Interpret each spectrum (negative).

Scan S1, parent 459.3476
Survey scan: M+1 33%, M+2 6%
{"mz": [51.0381,51.0408,150.0686,163.0764,164.0797,295.2627,441.3359,444.3210,459.3477], "intensity": [2,5,7,44,1,6,2,1,100], "label": ["","","C9H10O2-•","C10H11O2-","","C19H35O2-","C29H45O3- (loss of H2O)","","precursor"]}
[M-H]- of C29H48O4; a weak lead is 13'-carboxy-alpha-tocopherol, Cc1c(C)c2c(c(C)c1O)CCC(C)(CCCC(C)CCCC(C)CCCC(C)C(=O)O)O2 or something close to it. Class: Prenol lipids. Estimated probability 0.50. Observed at 921 s. Collision energy 30.
Ranked candidates for C29H48O4 [M-H]-: 13'-carboxy-alpha-tocopherol, Cc1c(C)c2c(c(C)c1O)CCC(C)(CCCC(C)CCCC(C)CCCC(C)C(=O)O)O2, p=50%; Cc1c(C)c2c(c(C)c1O)CCC(C)(CCCC(C)CCCC(CCCC(C)C)C(=O)O)O2 (in silico), p=3%; not listed, p=47%

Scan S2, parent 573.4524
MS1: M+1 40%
{"mz": [53.9735,58.0566,73.0604,112.0756,167.0318,173.0043,183.1040,195.1395,223.1343,279.2337,293.2129,383.8459,427.2682,489.1543,493.4407,511.4488,527.4542,555.4439,556.4460,573.4528], "intensity": [1,1,1,1,1,1,1,1,7,4,3,1,1,1,2,2,1,6,1,100], "label": ["","","","","","","","C12H19O2-","C13H19O3-","C18H31O2-","C18H29O3-","","","","C35H57O- (loss of CH4O4)","","","C36H59O4- (loss of H2O)","","precursor"]}
Ion formula probably C36H61O5-. Estimated probability 0.81. Observed at 965 s. Collision energy 30.

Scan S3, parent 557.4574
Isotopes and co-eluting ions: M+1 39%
{"mz": [53.9125,61.9390,61.9426,74.8823,221.1549,278.2262,279.2318,372.8057,495.4563,539.4460,557.4575], "intensity": [1,1,5,1,1,2,1,1,3,4,100], "label": ["","","","","C14H21O2-","C18H30O2-•","C18H31O2-","","C35H59O- (loss of CH2O3)","C36H59O3- (loss of H2O)","precursor"]}
Ion formula probably C36H61O4-. Class: Fatty Acyls. Estimated probability 0.87. Observed at 1059 s. Collision energy 30.

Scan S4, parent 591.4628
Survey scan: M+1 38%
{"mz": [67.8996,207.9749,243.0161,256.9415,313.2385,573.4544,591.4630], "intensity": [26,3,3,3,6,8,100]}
Ion formula probably C36H63O6-. Observed at 917 s. Collision energy 30.

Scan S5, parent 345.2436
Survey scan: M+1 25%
{"mz": [301.2537,302.2571,345.2435], "intensity": [77,5,100], "label": ["C21H33O- (loss of CO2)","","precursor"]}
[M-H]- of C22H34O3; a weak lead is Ginkgolic acid, CCCCCCC=CCCCCCCCc1cccc(O)c1C(=O)O or something close to it. Class: Benzene and substituted derivatives. Estimated probability 0.54. Observed at 938 s. Collision energy 30.
Ranked candidates for C22H34O3 [M-H]-: Ginkgolic acid, CCCCCCC=CCCCCCCCc1cccc(O)c1C(=O)O, p=54%; not listed, p=46%

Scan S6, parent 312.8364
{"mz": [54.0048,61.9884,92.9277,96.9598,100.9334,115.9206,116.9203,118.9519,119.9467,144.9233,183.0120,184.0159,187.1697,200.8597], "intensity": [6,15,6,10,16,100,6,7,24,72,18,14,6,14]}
Reads as inorganic or metal-containing ion. Estimated probability 0.80. Observed at 1082 s. Collision energy 30.

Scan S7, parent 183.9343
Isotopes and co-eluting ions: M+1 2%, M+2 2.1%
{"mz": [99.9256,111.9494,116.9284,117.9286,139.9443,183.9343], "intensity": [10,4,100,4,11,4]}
Reads as inorganic or metal-containing ion. Estimated probability 0.80. Observed at 924 s. Collision energy 30.

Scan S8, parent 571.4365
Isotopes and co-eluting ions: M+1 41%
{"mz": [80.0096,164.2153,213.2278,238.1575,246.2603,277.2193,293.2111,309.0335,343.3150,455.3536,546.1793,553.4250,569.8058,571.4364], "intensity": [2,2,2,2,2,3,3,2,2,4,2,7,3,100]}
Ion formula probably C36H59O5-. Observed at 926 s. Collision energy 30.

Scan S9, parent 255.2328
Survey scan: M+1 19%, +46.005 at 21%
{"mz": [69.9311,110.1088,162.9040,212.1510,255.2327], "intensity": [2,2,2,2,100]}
Ion formula probably C16H31O2-. Observed at 916 s. Collision energy 30.

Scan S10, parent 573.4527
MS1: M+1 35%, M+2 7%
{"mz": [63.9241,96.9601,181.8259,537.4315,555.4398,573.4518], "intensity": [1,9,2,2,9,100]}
Ion formula probably C36H61O5-. Observed at 915 s. Collision energy 30.

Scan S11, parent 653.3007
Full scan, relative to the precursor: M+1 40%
{"mz": [64.0036,78.9590,79.0541,96.8944,149.0005,225.1353,261.2216,279.2331,285.1266,331.7441,355.1685,373.2749,447.1366,653.3013], "intensity": [2,85,3,2,4,3,3,6,12,3,4,3,11,100], "label": ["","O3P-","","","C4H6O4P-","","","C18H31O2-","C14H22O4P-","","","","","precursor"]}
Ion formula probably C33H51O9P2-. Estimated probability 0.64. Observed at 922 s. Collision energy 30.

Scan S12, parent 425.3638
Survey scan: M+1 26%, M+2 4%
{"mz": [96.9595,201.9431,237.0760,363.3634,364.3657,381.3730,407.3529,408.3490,425.3629], "intensity": [2,2,2,56,5,4,25,2,100], "label": ["","","","C25H47O- (loss of CH2O3)","","C25H49O2- (loss of CO2)","C26H47O3- (loss of H2O)","","precursor"]}
Ion C26H49O4-, likely [M-H]- of C26H50O4; structure open. Class: Fatty Acyls. Estimated probability 0.98. Observed at 964 s. Collision energy 30.
Ranked candidates for C26H50O4 [M-H]-: Hexacosanedioate, O=C(O)CCCCCCCCCCCCCCCCCCCCCCCCC(=O)O, p=30%; 2,2-bis(6-methylheptyl)decanedioic acid, CC(C)CCCCCC(CCCCCCCC(=O)O)(CCCCCC(C)C)C(=O)O, p=3%; not listed, p=67%

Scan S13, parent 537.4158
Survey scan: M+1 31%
{"mz": [51.0616,61.9883,136.1434,165.1658,172.0231,247.3122,259.0469,315.2683,357.1917,426.3721,475.4198,519.4056,537.4156], "intensity": [2,4,2,2,2,2,2,2,2,2,2,16,100], "label": ["","","","C12H21-","","","","C22H35O-","","","","C32H55O5- (loss of H2O)","precursor"]}
Ion formula probably C32H57O6-. Estimated probability 0.78. Observed at 917 s. Collision energy 30.

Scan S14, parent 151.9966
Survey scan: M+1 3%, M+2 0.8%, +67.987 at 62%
{"mz": [84.0094,84.9907,111.9728,131.8361], "intensity": [31,100,29,28], "label": ["","CF3O- (loss of C3HNO)","",""]}
Ion formula probably C4HF3NO2-. Estimated probability 0.52. Observed at 1080 s. Collision energy 30.

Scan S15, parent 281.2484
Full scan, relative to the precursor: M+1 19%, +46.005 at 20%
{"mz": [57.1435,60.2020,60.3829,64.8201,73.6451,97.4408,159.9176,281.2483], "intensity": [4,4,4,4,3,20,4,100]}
Ion formula probably C18H33O2-. This scan alone may not settle the call. Observed at 922 s. Collision energy 30.

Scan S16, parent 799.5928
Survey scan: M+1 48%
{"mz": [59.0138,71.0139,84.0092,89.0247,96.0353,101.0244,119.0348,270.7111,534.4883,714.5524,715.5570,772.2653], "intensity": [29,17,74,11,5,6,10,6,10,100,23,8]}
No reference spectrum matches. Formula: undetermined. Observed at 1046 s. Collision energy 30.

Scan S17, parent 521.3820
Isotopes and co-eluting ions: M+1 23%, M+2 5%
{"mz": [87.0450,129.8248,155.0323,241.1912,348.8857,359.3568,365.3414,383.3522,453.3958,478.0027,521.3815], "intensity": [100,11,97,13,13,13,39,42,21,13,56], "label": ["C4H7O2-","","C5H8NaO4-","","","","","C24H47O3-","C28H53O4- (loss of CHNaO2)","","precursor"]}
Ion formula probably C29H54NaO6-. Another ion of the same compound would help confirm this. Estimated probability 0.60. Observed at 917 s. Collision energy 30.

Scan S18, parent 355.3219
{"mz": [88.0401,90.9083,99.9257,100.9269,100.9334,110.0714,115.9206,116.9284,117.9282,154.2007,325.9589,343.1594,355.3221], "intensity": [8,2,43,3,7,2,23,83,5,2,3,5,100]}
Ion formula probably C22H43O3-. The spectrum may be mixed. Observed at 915 s. Collision energy 30.

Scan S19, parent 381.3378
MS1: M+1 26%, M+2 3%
{"mz": [56.9282,103.0973,292.8205,335.2924,335.3321,336.3351,381.3374], "intensity": [1,1,1,1,24,2,100], "label": ["","","","","C23H43O- (loss of CH2O2)","","precursor"]}
Ion formula probably C24H45O3-. Estimated probability 0.76. Observed at 1026 s. Collision energy 30.

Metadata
Mass spectrometer: Thermo Scientific Q Exactive Plus
